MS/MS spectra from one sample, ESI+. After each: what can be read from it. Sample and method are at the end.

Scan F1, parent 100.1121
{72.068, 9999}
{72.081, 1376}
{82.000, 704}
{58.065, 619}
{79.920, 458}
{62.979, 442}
Likely formula C6H13N ([M+H]+, ion C6H14N+). Some main peaks are unassigned, so the spectrum may be mixed. tR 2158 s.

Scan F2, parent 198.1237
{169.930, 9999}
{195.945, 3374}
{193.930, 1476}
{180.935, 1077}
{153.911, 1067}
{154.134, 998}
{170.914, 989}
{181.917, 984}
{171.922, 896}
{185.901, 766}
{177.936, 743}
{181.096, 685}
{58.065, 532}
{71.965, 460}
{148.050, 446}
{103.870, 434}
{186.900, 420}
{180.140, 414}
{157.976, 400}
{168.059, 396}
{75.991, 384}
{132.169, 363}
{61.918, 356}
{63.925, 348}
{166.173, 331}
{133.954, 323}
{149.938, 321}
Tentative composition C9H16N3O2+. Some main peaks are unassigned, so the spectrum may be mixed. tR 2148 s.

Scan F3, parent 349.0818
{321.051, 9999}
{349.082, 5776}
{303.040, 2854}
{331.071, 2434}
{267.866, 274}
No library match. Ranked ion formulas (unconfirmed): C19H13N2O5+ 0.68; C17H18O6P+ 0.19. Top candidate: [M+H]+ of C19H12N2O5. Assuming C19H13N2O5+: fragments: 331.071 C19H11N2O4+, 321.051 C17H9N2O5+. Mass differences fit H2O to 331.071, C2H4 to 321.051, C2H6O to 303.040. tR 2150 s.

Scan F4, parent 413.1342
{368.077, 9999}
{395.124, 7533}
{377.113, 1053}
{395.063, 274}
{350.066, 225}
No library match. Ranked ion formulas (unconfirmed): C21H21N2O7+ 0.68. Top candidate: [M+H]+ of C21H20N2O7. Assuming C21H21N2O7+: assigned ions: 395.124 C21H19N2O6+, 377.113 C21H17N2O5+, 368.077 C19H14NO7+. Mass differences fit H2O to 395.124, 2 H2O to 377.113, C2H7N to 368.077. tR 2124 s.

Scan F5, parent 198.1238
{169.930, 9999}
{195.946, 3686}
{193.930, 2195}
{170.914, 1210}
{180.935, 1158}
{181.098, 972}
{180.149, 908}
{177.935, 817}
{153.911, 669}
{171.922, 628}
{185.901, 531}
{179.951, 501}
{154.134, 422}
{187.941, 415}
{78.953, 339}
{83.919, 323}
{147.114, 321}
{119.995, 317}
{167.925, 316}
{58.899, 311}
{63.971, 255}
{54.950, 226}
Tentative composition C9H16N3O2+. Some main peaks are unassigned, so the spectrum may be mixed. tR 2113 s.

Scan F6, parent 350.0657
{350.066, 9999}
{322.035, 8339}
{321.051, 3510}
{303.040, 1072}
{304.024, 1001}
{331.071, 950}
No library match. No formula scored well. Mass differences fit C2H4 to 322.035, C2H6O to 304.024. tR 2140 s.

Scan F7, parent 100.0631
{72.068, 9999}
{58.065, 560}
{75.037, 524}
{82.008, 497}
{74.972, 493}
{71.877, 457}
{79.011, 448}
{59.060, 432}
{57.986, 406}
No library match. No formula scored well. Mass differences fit CO to 72.068. tR 2136 s.

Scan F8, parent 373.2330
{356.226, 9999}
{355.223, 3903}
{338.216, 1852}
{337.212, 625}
Tentative composition C18H33N2O6+. Some main peaks are unassigned, so the spectrum may be mixed. tR 2194 s.

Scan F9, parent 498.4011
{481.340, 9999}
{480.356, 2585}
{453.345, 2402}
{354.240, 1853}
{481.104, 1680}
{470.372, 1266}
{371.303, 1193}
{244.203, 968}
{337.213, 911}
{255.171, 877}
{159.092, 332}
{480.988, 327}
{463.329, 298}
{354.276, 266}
Tentative composition C26H52N5O4+. This scan alone may not settle the call. Some main peaks are unassigned, so the spectrum may be mixed. tR 2229 s.

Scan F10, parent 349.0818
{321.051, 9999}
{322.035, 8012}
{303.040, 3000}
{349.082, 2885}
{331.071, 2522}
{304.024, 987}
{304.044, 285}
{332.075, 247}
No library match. No formula scored well. Mass differences fit H2O to 331.071, C2H4 to 321.051, C2H6O to 303.040. tR 2215 s.

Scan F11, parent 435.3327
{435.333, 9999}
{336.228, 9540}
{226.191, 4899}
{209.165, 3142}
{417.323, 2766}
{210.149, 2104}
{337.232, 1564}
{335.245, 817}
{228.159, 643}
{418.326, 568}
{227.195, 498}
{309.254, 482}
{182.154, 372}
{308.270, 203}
Tentative composition C24H43N4O3+. This ion alone may not settle the call. Confidence 0.78. tR 2234 s.
Fragment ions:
- 435.333 = C24H43N4O3+ (precursor)
- 417.323 = C24H41N4O2+
- 336.228 = C18H30N3O3+
- 335.245 = C18H31N4O2+
- 309.254 = C18H33N2O2+
- 228.159 = C12H22NO3+
- 226.191 = C12H24N3O+
- 210.149 = C12H20NO2+
- 209.165 = C12H21N2O+

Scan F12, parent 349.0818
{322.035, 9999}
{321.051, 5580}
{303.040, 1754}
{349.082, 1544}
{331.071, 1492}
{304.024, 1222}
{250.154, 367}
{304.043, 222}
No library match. No formula scored well. Mass differences fit H2O to 331.071, C2H4 to 321.051, C2H7N to 304.024, C2H6O to 303.040. tR 2175 s.

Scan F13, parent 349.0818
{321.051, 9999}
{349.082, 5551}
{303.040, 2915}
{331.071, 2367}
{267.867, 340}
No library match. Ranked ion formulas (unconfirmed): C19H13N2O5+ 0.68; C17H18O6P+ 0.20. Top candidate: [M+H]+ of C19H12N2O5. Assuming C19H13N2O5+: assigned ions: 331.071 C19H11N2O4+, 321.051 C17H9N2O5+. Mass differences fit H2O to 331.071, C2H4 to 321.051, C2H6O to 303.040. tR 2116 s.

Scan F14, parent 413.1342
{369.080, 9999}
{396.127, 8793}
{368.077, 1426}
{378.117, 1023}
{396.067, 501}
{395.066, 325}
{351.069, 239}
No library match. Ranked ion formulas (unconfirmed): C19H20F3N2O5+ 0.23. Mass differences fit C2H7N to 368.077. tR 2166 s.

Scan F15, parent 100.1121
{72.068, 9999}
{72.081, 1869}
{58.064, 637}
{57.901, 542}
Likely formula C6H13N ([M+H]+, ion C6H14N+). Some main peaks are unassigned, so the spectrum may be mixed. tR 2226 s.

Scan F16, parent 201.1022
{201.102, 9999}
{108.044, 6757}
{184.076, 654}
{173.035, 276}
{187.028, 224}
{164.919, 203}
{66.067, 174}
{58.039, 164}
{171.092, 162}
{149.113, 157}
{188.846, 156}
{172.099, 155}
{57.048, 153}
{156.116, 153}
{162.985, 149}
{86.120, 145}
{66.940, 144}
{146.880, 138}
Tentatively 4,4`-Oxydianiline, Nc1ccc(Oc2ccc(N)cc2)cc1 (C12H12N2O, [M+H]+). The call may need more than this one scan. Confidence 0.61. tR 2163 s.
Fragment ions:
- 201.102 = C12H13N2O+ (precursor)
- 184.076 = C12H10NO+
- 108.044 = C6H6NO+
Chance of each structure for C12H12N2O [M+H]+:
- 4,4`-Oxydianiline, Nc1ccc(Oc2ccc(N)cc2)cc1, p=61%
- none of these, p=39%

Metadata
Source given for the study: environmental samples
Acquired on: LTQ Orbitrap Velos Pro
Sample: health: hydraulic fracturing impacted; material: stream water; microcosm type: abiotic; time: day 28; setting: Alex Branch stream; treatment: DBNPA biocide
Data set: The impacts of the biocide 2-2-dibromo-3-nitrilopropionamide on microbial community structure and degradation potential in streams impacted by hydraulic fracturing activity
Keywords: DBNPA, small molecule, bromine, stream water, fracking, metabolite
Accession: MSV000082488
